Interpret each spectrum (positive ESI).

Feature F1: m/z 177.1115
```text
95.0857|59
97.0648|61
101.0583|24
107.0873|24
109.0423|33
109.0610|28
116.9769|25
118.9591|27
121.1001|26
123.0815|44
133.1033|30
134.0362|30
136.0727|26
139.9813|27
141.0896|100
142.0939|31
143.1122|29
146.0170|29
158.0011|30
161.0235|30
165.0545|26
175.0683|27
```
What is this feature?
Ion formula probably C8H17O4+. Some main peaks are unassigned, so the spectrum may be mixed. Eluted at 1.4 min.

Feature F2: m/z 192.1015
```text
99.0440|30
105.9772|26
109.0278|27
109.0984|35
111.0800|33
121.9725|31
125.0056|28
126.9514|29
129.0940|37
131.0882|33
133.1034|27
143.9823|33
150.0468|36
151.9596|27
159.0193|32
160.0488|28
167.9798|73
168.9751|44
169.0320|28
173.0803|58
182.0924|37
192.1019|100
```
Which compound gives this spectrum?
Ion formula probably C11H14NO2+. Some main peaks are unassigned, so the spectrum may be mixed. Eluted at 1.5 min.

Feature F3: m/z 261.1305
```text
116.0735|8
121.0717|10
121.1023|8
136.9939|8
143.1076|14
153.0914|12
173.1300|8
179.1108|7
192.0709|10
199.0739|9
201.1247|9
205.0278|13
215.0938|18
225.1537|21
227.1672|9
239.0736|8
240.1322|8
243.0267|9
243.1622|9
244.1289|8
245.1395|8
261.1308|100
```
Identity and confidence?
Mass differences fit HCl to 225.1537. Formula: undetermined. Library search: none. Eluted at 1.5 min.

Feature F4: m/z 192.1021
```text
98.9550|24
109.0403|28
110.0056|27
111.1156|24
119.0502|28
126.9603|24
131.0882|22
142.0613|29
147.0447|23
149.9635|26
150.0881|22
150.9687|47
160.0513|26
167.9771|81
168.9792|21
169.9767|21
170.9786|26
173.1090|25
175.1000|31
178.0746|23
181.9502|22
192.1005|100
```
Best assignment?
Ion formula probably C11H14NO2+. Some main peaks are unassigned, so the spectrum may be mixed. Eluted at 1.6 min.

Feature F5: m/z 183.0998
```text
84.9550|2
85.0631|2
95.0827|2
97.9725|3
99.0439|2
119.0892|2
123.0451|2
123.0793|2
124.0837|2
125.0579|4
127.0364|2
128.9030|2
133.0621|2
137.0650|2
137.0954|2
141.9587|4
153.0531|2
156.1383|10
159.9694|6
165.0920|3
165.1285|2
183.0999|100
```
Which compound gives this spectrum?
Ion formula probably C6H11N6O+. A better scan would help confirm this. Eluted at 1.3 min.

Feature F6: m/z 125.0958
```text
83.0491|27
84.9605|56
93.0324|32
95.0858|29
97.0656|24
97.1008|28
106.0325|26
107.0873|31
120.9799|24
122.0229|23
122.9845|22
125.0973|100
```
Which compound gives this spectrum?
Ion formula probably C8H13O+. Eluted at 0.9 min.

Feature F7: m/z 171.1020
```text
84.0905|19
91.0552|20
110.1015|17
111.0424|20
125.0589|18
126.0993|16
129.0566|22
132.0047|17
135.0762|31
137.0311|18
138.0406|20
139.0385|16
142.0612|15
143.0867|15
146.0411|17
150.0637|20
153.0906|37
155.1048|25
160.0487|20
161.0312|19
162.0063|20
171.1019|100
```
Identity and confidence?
Ion formula C9H15O3+; adduct and structure open. Some main peaks are unassigned, so the spectrum may be mixed. Eluted at 1.1 min.

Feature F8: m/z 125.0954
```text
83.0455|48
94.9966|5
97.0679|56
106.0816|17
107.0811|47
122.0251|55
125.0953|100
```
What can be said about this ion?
Ion formula probably C8H13O+. Eluted at 1.1 min.

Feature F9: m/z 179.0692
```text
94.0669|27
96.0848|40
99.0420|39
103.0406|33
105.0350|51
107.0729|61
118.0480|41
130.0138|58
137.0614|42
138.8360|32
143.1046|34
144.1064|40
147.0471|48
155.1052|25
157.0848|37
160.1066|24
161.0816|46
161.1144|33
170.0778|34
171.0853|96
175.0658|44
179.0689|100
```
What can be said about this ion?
Ion formula probably C10H11O3+. The call may need more than this one scan. Some main peaks are unassigned, so the spectrum may be mixed. Eluted at 1.5 min.

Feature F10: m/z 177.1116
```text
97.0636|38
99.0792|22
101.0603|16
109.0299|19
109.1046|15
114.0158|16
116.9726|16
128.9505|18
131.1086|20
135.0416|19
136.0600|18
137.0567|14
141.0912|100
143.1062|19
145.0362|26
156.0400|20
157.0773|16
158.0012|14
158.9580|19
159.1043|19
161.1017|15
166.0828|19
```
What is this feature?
Ion C8H17O4+, likely [M+H]+ of C8H16O4; structure open. Eluted at 1.2 min.

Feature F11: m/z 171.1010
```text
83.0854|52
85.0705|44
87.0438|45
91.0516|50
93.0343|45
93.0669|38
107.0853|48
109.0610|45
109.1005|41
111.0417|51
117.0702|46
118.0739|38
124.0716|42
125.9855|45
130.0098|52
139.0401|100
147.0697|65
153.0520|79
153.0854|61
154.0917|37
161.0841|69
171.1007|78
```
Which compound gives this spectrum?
Ion formula probably C9H15O3+. Some main peaks are unassigned, so the spectrum may be mixed. Eluted at 1.5 min.

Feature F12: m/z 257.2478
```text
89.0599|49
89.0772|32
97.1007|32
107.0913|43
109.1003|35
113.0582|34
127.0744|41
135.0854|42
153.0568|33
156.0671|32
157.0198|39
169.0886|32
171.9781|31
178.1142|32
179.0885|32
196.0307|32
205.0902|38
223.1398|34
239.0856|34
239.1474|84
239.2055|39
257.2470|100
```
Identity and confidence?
Ion formula probably C16H33O2+. Some main peaks are unassigned, so the spectrum may be mixed. Eluted at 1.0 min.

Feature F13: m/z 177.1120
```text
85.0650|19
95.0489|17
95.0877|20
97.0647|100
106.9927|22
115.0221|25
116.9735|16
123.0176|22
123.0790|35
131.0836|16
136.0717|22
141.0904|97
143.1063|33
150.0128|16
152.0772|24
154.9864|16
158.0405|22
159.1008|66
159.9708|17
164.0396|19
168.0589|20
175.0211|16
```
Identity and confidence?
Ion formula C8H17O4+; adduct and structure open. Eluted at 1.3 min.

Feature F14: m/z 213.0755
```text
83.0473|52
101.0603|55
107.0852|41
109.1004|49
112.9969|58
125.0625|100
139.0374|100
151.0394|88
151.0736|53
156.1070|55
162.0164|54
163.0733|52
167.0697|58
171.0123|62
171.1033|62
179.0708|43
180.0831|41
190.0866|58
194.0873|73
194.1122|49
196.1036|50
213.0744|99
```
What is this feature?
Ion formula probably C10H13O5+. Some main peaks are unassigned, so the spectrum may be mixed. Eluted at 1.3 min.

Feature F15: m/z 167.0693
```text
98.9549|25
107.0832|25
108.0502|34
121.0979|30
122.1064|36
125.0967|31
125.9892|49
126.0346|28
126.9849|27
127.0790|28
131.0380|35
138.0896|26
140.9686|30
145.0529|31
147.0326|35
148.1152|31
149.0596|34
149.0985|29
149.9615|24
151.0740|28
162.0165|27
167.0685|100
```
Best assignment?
Mass differences fit H2O to 149.0596. Formula: undetermined. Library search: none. Eluted at 1.2 min.

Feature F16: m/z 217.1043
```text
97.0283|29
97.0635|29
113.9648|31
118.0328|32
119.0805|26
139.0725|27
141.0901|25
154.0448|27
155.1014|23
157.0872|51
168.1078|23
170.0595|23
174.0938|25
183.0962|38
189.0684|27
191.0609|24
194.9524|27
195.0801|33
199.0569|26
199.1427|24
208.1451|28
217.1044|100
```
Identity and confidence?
Formula: undetermined. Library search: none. Eluted at 1.3 min.

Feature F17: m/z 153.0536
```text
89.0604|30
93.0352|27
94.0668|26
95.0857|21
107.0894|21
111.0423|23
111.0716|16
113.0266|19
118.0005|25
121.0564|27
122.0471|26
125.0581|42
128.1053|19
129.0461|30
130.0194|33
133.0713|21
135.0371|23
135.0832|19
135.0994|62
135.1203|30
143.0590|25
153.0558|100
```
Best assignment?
Mass differences fit CO to 125.0581, C2H2O to 111.0423. Fragments with one fitting formula: 89.0604 C4H9O2+. Often a marker: 89.0604 (polyethylene glycol unit); isomers are possible. Formula: undetermined. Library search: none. Eluted at 0.9 min.

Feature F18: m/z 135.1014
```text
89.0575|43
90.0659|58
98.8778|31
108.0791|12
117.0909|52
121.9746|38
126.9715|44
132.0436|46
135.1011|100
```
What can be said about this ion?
Ion C6H15O3+, likely [M+H]+ of C6H14O3; structure open. Eluted at 1.0 min.

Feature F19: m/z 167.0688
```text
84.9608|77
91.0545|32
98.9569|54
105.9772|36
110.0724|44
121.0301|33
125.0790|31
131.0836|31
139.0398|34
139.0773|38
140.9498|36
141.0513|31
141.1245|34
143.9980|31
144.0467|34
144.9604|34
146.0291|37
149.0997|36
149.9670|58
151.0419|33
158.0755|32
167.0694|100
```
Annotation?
Fragments with one fitting formula: 91.0545 C7H7+. Often a marker: 91.0545 (benzyl or tropylium); isomers are possible. Formula: undetermined. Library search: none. Eluted at 1.5 min.

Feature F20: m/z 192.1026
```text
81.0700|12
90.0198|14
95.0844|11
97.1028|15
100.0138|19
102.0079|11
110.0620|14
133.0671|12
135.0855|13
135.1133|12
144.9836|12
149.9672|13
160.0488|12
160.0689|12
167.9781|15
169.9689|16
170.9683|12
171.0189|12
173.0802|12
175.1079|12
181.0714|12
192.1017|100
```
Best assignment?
Ion formula probably C11H14NO2+. A better scan would help confirm this. Some main peaks are unassigned, so the spectrum may be mixed. Eluted at 1.6 min.

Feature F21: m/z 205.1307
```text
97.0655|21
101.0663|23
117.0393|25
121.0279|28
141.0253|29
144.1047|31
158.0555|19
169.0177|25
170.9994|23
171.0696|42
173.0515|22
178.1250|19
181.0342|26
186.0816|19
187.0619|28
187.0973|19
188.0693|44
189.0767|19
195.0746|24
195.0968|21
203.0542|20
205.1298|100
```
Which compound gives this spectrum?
Fragments with one fitting formula: 97.0655 C6H9O+. Formula: undetermined. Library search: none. Eluted at 1.3 min.

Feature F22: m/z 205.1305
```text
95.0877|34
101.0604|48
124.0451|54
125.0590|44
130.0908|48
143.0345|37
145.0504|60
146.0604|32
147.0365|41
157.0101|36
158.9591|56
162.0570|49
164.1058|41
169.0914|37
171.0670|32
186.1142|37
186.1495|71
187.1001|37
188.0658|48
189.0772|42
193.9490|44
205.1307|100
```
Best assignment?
Formula: undetermined. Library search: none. Eluted at 1.5 min.

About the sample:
Source: Homo sapiens
Acquired on: maXis
Sample: material: house floor surface swab
Study: Amazon urbanization skin and environmental samples
MassIVE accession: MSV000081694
